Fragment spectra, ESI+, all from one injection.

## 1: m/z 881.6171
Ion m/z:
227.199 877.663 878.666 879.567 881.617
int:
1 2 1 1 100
Best ion formula, uncertain: C44H90NaO15+. This ion alone may not settle the call. tR 7.6 min.

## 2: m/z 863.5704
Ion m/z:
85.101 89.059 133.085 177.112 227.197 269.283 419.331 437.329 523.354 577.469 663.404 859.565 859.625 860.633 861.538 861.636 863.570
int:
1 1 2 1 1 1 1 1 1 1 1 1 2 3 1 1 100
Fragments with one fitting formula: 89.059 C4H9O2+, 85.101 C6H13+. Commonly read as 89.059 (polyethylene glycol unit), though other structures fit. tR 7.6 min.

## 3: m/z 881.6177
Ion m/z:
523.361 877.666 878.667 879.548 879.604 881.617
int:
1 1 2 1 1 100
Best ion formula, uncertain: C44H90NaO15+. This ion alone may not settle the call. tR 7.6 min.

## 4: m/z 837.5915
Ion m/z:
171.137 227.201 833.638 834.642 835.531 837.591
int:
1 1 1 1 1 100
Best ion formula, uncertain: C42H86NaO14+. This ion alone may not settle the call. tR 7.6 min.

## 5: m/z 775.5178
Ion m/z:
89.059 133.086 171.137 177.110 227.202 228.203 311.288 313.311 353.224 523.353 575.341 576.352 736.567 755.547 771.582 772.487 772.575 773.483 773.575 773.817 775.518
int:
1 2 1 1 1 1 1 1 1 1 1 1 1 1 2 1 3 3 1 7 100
Fragments with one fitting formula: 133.086 C6H13O3+, 89.059 C4H9O2+. Commonly read as 133.086 (polyethylene glycol unit), 89.059 (polyethylene glycol unit), though other structures fit. tR 7.6 min.

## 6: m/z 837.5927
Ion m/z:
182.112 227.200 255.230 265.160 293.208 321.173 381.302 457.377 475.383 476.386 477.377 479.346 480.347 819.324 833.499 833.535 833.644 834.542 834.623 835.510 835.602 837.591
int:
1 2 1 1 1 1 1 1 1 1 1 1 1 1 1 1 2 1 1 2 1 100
Best ion formula, uncertain: C42H86NaO14+. This ion alone may not settle the call. tR 7.6 min.

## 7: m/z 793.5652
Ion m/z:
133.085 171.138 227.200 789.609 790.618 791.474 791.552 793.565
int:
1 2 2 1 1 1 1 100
Best ion formula, uncertain: C40H82NaO13+. This ion alone may not settle the call. tR 7.6 min.

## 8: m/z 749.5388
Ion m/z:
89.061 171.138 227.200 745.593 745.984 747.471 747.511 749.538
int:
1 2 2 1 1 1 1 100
Best ion formula, uncertain: C38H78NaO12+. This ion alone may not settle the call. (p = 0.73). tR 7.6 min.
Assigned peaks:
  749.538 C38H78NaO12+ (precursor)
  227.200 C14H27O2+
  171.138 C10H19O2+

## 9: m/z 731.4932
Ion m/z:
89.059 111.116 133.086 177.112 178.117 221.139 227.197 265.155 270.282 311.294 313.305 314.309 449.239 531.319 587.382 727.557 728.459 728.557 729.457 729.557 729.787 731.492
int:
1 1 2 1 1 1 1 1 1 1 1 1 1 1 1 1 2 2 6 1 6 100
Fragments with one fitting formula: 111.116 C8H15+, 89.059 C4H9O2+. Commonly read as 89.059 (polyethylene glycol unit), though other structures fit. tR 7.6 min.

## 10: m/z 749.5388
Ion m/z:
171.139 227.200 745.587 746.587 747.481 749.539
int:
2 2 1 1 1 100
Best ion formula, uncertain: C38H78NaO12+. This ion alone may not settle the call. tR 7.7 min.

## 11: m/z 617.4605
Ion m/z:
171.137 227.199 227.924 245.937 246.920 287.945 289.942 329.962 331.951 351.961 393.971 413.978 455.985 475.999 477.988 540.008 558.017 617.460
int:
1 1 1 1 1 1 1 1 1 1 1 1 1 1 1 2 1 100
Composition C32H66NaO9+; not identified further. This ion alone may not settle the call. tR 7.7 min.

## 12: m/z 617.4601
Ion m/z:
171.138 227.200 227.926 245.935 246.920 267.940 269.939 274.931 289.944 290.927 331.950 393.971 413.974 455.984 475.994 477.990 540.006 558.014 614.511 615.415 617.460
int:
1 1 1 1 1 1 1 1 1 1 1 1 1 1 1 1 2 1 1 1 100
Composition C32H66NaO9+; not identified further. This ion alone may not settle the call. tR 7.7 min.

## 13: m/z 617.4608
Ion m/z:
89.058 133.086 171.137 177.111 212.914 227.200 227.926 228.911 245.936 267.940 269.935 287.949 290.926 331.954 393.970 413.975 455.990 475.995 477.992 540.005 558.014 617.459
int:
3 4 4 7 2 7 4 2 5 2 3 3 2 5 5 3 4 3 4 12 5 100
Composition C32H66NaO9+; not identified further. This ion alone may not settle the call. tR 7.7 min.

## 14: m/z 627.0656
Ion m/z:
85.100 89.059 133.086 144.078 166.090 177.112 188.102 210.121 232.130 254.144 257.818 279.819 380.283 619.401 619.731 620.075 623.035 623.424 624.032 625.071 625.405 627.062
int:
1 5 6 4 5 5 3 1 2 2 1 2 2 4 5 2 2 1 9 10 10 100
Fragments with one fitting formula: 133.086 C6H13O3+, 89.059 C4H9O2+. Commonly read as 133.086 (polyethylene glycol unit), 89.059 (polyethylene glycol unit), though other structures fit. tR 7.8 min.

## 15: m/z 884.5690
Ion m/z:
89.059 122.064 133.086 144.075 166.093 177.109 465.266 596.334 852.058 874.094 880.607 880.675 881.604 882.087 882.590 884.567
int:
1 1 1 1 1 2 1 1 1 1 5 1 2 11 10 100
Fragments with one fitting formula: 133.086 C6H13O3+, 89.059 C4H9O2+. tR 7.8 min.

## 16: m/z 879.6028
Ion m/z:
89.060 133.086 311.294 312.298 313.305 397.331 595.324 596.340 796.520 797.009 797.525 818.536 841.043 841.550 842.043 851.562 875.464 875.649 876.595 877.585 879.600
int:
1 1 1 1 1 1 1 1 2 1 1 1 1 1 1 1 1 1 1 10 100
Best ion formula, uncertain: C44H88NaO15+. This ion alone may not settle the call. tR 7.8 min.

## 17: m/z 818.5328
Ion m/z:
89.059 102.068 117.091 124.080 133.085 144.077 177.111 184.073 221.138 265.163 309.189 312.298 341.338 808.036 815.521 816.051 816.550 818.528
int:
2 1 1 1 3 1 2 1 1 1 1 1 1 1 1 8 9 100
Best ion formula, uncertain: C46H77NO9P+. This scan alone may not settle the call. tR 7.8 min.

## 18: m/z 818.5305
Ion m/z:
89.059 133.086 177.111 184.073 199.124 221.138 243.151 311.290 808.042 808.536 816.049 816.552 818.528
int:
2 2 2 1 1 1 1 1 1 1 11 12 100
Best ion formula, uncertain: C46H77NO9P+. This scan alone may not settle the call. tR 7.8 min.

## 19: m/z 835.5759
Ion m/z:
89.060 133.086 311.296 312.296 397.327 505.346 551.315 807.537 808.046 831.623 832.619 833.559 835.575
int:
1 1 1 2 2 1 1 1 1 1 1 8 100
Best ion formula, uncertain: C42H84NaO14+. tR 7.9 min.

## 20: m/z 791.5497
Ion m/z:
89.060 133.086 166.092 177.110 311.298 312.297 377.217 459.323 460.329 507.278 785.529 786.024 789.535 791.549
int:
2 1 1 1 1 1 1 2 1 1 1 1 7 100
Composition C40H80NaO13+; not identified further. This ion alone may not settle the call. tR 7.9 min.

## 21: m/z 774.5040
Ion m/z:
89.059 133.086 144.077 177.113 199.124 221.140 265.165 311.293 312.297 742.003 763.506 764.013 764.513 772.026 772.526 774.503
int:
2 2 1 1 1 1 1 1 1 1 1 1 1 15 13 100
Fragments with one fitting formula: 133.086 C6H13O3+, 89.059 C4H9O2+. tR 7.9 min.

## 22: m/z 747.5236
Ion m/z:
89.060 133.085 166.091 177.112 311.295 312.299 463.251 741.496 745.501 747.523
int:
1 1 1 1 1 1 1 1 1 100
Best ion formula, uncertain: C38H76NaO12+. (p = 0.57). tR 7.9 min.
Ranked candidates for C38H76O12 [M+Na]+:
  0.51 CCCCCCCCCCCCCCCCCC(=O)OCCOCCOCCOCCOCCOCCOCCOCCOCCOCCO
  0.49 other
Assigned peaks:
  747.523 C38H76NaO12+ (precursor)
  463.251 C20H40NaO10+
  311.295 C20H39O2+
  177.112 C8H17O4+
  133.085 C6H13O3+
  89.060 C4H9O2+
